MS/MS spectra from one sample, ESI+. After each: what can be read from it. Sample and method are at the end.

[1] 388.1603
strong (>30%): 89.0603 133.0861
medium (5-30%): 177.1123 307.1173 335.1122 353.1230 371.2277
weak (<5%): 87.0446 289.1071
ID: Likely formula C17H22O9 ([M+NH4]+, ion C17H26NO9+). Retention 231 s.
Fragment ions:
- 87.0446: C4H7O2+
- 89.0603: C4H9O2+
- 133.0861: C6H13O3+
- 177.1123: C8H17O4+
- 289.1071: C16H17O5+ (loss of CH9NO4)
- 307.1173: C16H19O6+ (loss of CH7NO3)
- 335.1122: C17H19O7+ (loss of 2 H2O + NH3)
- 353.1230: C17H21O8+ (loss of H2O + NH3)

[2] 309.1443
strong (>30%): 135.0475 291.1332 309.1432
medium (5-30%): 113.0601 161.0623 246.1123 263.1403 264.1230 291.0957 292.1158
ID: Mass differences fit CH3NO to 264.1230, CH2O2 to 263.1403. By mass alone: 113.0601 C6H9O2+. Retention 223 s.

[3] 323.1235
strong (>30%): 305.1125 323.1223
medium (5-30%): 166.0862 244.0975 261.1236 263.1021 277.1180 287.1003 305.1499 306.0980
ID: Mass differences fit NH3 to 306.0980, CH2O2 to 277.1180, C2H4O2 to 263.1021. Retention 197 s.

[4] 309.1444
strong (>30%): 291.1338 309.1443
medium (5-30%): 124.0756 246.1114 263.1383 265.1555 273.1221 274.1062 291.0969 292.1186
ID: Tentative composition C15H21N2O5+. Retention 198 s.
Fragment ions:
- 124.0756: C7H10NO+
- 265.1555: C14H21N2O3+ (loss of CO2)
- 291.1338: C15H19N2O4+ (loss of H2O)
- 292.1186: C15H18NO5+ (loss of NH3)
- 309.1443: C15H21N2O5+ (precursor)

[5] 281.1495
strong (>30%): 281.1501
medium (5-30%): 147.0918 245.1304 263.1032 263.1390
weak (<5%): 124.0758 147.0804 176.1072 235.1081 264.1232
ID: Tentative composition C14H21N2O4+. Retention 188 s.
Fragment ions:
- 124.0758: C7H10NO+
- 147.0804: C10H11O+
- 147.0918: C9H11N2+
- 176.1072: C11H14NO+
- 235.1081: C12H15N2O3+ (loss of C2H6O)
- 263.1390: C14H19N2O3+ (loss of H2O)
- 264.1232: C14H18NO4+ (loss of NH3)
- 281.1501: C14H21N2O4+ (precursor)

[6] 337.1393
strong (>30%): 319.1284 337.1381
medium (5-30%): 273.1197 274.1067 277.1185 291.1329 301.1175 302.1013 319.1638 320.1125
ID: Mass differences fit NH3 to 320.1125, C2H4O2 to 277.1185. Retention 198 s.

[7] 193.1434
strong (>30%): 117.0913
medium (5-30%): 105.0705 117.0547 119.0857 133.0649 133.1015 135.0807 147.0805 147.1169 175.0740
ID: Likely formula C9H20O4 ([M+H]+, ion C9H21O4+). Retention 242 s.

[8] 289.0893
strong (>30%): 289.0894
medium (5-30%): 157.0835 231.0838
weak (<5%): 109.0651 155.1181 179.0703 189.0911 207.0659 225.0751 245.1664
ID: Tentative composition C10H18NaO8+. Retention 189 s.
Fragment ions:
- 109.0651: C7H9O+
- 157.0835: C6H14NaO3+
- 231.0838: C8H16NaO6+ (loss of C2H2O2)
- 289.0894: C10H18NaO8+ (precursor)

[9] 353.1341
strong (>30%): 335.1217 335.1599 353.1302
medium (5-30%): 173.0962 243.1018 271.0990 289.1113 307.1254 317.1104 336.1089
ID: Mass differences fit NH3 to 336.1089. Retention 196 s.

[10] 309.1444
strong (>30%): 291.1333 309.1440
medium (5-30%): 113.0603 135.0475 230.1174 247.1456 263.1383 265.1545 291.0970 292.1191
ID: Ion formula C15H21N2O5+; adduct and structure open. This scan alone may not settle the call. Retention 217 s.
Fragment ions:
- 113.0603: C6H9O2+
- 230.1174: C14H16NO2+ (loss of CH5NO3)
- 247.1456: C14H19N2O2+ (loss of CH2O3)
- 265.1545: C14H21N2O3+ (loss of CO2)
- 292.1191: C15H18NO5+ (loss of NH3)
- 309.1440: C15H21N2O5+ (precursor)

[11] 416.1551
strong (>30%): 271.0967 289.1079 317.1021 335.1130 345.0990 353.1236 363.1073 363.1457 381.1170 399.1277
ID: Likely formula C18H22O10 ([M+NH4]+, ion C18H26NO10+). Retention 223 s.
Fragment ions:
- 271.0967: C16H15O4+
- 289.1079: C16H17O5+
- 317.1021: C17H17O6+ (loss of CH9NO4)
- 335.1130: C17H19O7+ (loss of CH7NO3)
- 345.0990: C18H17O7+ (loss of H9NO3)
- 353.1236: C17H21O8+ (loss of CH5NO2)
- 363.1073: C18H19O8+ (loss of 2 H2O + NH3)

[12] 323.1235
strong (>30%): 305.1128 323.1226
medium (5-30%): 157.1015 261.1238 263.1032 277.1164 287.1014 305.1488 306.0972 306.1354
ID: Mass differences fit NH3 to 306.0972, H2O to 305.1128, C2H4O2 to 263.1032. By mass alone: 157.1015 C12H13+. Retention 188 s.

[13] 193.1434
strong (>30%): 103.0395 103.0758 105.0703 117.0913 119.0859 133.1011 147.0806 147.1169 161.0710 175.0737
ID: Tentative formulas, best first: C9H21O4+ (score 0.19, explains 38%). By mass alone: 117.0913 C6H13O2+, 103.0758 C5H11O2+. Retention 225 s.

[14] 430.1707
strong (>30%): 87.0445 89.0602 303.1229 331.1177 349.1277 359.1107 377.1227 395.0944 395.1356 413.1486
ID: Likely formula C19H24O10 ([M+NH4]+, ion C19H28NO10+). Retention 237 s.
Fragment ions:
- 87.0445: C4H7O2+
- 89.0602: C4H9O2+
- 303.1229: C17H19O5+
- 331.1177: C18H19O6+ (loss of CH9NO4)
- 395.1356: C19H23O9+ (loss of H2O + NH3)

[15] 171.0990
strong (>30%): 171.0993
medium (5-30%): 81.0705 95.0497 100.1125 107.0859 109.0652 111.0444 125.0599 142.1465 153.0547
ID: By mass alone: 125.0599 C7H9O2+, 111.0444 C6H7O2+, 95.0497 C6H7O+. Retention 231 s.

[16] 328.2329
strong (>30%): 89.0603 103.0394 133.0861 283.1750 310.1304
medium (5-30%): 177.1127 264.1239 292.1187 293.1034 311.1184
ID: Likely formula C14H30O7 ([M+NH4]+, ion C14H34NO7+). Retention 191 s.
Fragment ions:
- 89.0603: C4H9O2+
- 103.0394: C4H7O3+
- 133.0861: C6H13O3+
- 177.1127: C8H17O4+
- 283.1750: C12H27O7+ (loss of C2H7N)

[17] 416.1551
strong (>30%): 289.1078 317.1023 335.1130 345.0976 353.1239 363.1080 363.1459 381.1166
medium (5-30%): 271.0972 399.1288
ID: Likely formula C18H22O10 ([M+NH4]+, ion C18H26NO10+). Retention 216 s.
Fragment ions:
- 271.0972: C16H15O4+
- 289.1078: C16H17O5+
- 317.1023: C17H17O6+ (loss of CH9NO4)
- 335.1130: C17H19O7+ (loss of CH7NO3)
- 345.0976: C18H17O7+ (loss of H9NO3)
- 353.1239: C17H21O8+ (loss of CH5NO2)
- 363.1080: C18H19O8+ (loss of 2 H2O + NH3)
- 399.1288: C18H23O10+ (loss of NH3)

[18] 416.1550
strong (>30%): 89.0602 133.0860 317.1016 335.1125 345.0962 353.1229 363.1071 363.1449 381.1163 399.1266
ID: Likely formula C18H22O10 ([M+NH4]+, ion C18H26NO10+). Retention 229 s.
Fragment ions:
- 89.0602: C4H9O2+
- 133.0860: C6H13O3+
- 335.1125: C17H19O7+ (loss of CH7NO3)
- 353.1229: C17H21O8+ (loss of CH5NO2)
- 363.1071: C18H19O8+ (loss of 2 H2O + NH3)

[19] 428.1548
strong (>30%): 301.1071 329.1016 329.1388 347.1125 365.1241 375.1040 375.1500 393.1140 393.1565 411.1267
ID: Likely formula C19H22O10 ([M+NH4]+, ion C19H26NO10+). Retention 232 s.

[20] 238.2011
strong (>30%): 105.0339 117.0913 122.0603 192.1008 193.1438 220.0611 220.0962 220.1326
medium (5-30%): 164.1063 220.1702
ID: Tentative composition C11H28NO4+. Retention 237 s.

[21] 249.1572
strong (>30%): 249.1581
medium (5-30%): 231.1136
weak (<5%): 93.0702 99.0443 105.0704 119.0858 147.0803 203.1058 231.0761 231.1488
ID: Tentative composition C12H22N2NaO2+. Another ion of the same compound would help confirm this. Retention 209 s.

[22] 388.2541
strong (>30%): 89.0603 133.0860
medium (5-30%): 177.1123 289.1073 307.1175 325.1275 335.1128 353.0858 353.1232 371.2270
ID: [M+NH4]+ of C16H34O9; probably Octaethylene glycol, OCCOCCOCCOCCOCCOCCOCCOCCO or a near isomer. Retention 229 s.
Candidates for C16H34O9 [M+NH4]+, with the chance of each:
- 0.48 Octaethylene glycol, OCCOCCOCCOCCOCCOCCOCCOCCO
- 0.52 none of these
Fragment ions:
- 89.0603: C4H9O2+
- 133.0860: C6H13O3+
- 177.1123: C8H17O4+

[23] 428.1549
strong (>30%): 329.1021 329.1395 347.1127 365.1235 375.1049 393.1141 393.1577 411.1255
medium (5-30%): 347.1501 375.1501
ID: Likely formula C19H22O10 ([M+NH4]+, ion C19H26NO10+). Retention 244 s.
Fragment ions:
- 329.1021: C18H17O6+ (loss of CH9NO4)
- 347.1127: C18H19O7+ (loss of CH7NO3)
- 365.1235: C18H21O8+ (loss of CH5NO2)

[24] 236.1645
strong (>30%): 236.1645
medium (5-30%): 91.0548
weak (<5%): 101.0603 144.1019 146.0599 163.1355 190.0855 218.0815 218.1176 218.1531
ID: Likely formula C14H21NO2 ([M+H]+, ion C14H22NO2+). Retention 212 s.
Candidates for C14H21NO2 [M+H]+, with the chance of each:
- 0.18 5-(1-phenylpropan-2-ylamino)pentanoic acid, CC(Cc1ccccc1)NCCCCC(=O)O
- 0.04 3-methyl-2-(1-phenylpropan-2-ylamino)butanoic acid, CC(Cc1ccccc1)NC(C(=O)O)C(C)C
- 0.78 none of these
Fragment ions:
- 91.0548: C7H7+
- 101.0603: C5H9O2+
- 144.1019: C7H14NO2+ (loss of C7H8)
- 163.1355: C11H17N+•
- 236.1645: C14H22NO2+ (precursor)

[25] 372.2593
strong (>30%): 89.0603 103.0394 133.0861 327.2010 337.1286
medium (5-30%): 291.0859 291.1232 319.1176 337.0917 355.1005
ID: Likely formula C16H34O8 ([M+NH4]+, ion C16H38NO8+). This scan alone may not settle the call. Retention 216 s.
Candidates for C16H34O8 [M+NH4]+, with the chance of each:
- 0.30 CCOCCOCCOCCOCCOCCOCCOCCO
- 0.04 CCC(O)COCCOCCOCCOCCOCCOCCO
- 0.66 none of these
Fragment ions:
- 89.0603: C4H9O2+
- 103.0394: C4H7O3+
- 133.0861: C6H13O3+
- 327.2010: C14H31O8+ (loss of C2H7N)

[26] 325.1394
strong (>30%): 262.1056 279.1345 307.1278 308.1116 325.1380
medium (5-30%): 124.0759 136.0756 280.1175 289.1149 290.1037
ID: Mass differences fit H2O + NH3 to 290.1037, CH2O2 to 279.1345. By mass alone: 124.0759 C7H10NO+. Retention 211 s.

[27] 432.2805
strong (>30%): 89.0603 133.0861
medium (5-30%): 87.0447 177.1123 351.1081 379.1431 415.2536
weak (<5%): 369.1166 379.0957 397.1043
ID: [M+NH4]+ of C18H38O10; probably Nonaethylene glycol, OCCOCCOCCOCCOCCOCCOCCOCCOCCO or a near isomer. Class: Organooxygen compounds. Retention 247 s.
Candidates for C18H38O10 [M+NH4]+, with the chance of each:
- 0.39 Nonaethylene glycol, OCCOCCOCCOCCOCCOCCOCCOCCOCCO
- 0.61 none of these
Fragment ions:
- 87.0447: C4H7O2+
- 89.0603: C4H9O2+
- 133.0861: C6H13O3+
- 177.1123: C8H17O4+
- 415.2536: C18H39O10+ (loss of NH3)

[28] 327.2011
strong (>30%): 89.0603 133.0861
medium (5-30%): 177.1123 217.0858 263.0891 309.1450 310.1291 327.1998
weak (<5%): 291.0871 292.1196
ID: Tentatively heptaethylene glycol, OCCOCCOCCOCCOCCOCCOCCO or a related isomer (C14H30O8, [M+H]+). Retention 225 s.
Candidates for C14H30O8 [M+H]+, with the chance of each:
- 0.14 heptaethylene glycol, OCCOCCOCCOCCOCCOCCOCCO
- 0.86 none of these
Fragment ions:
- 89.0603: C4H9O2+
- 133.0861: C6H13O3+
- 177.1123: C8H17O4+
- 327.1998: C14H31O8+ (precursor)

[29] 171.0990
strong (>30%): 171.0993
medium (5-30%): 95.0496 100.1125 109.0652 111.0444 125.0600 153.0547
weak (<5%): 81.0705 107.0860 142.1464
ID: By mass alone: 125.0600 C7H9O2+, 111.0444 C6H7O2+, 95.0496 C6H7O+. Retention 219 s.

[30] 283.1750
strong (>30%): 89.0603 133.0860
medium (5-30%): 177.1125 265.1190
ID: [M+H]+ of C12H26O7, probably Hexaethylene glycol, OCCOCCOCCOCCOCCOCCO. Retention 193 s.
Candidates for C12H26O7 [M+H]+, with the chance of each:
- 0.82 Hexaethylene glycol, OCCOCCOCCOCCOCCOCCO
- 0.18 none of these
Fragment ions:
- 89.0603: C4H9O2+ (*CCOCCO)
- 133.0860: C6H13O3+ (*CCOCCOCCO)
- 177.1125: C8H17O4+ (*CCOCCOCCOCCO)

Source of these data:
Source given for the study: environmental samples
Instrument: Q Exactive
Preparation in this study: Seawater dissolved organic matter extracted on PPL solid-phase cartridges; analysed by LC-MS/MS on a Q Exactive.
Study design: Coastal seawater dissolved organic matter extracted by solid phase (PPL) from Hawaii sites was profiled by non-targeted LC-MS/MS. Samples come from two surveys (SMART and MBHUI) with blanks and QC runs.
Material: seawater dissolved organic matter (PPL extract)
Extract: PPL solid phase extraction
Setting: coastal survey (SMART)
Study: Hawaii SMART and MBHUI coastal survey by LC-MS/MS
Keywords: DOM, Hawaii, Non-targeted LC-MS/MS
Accession: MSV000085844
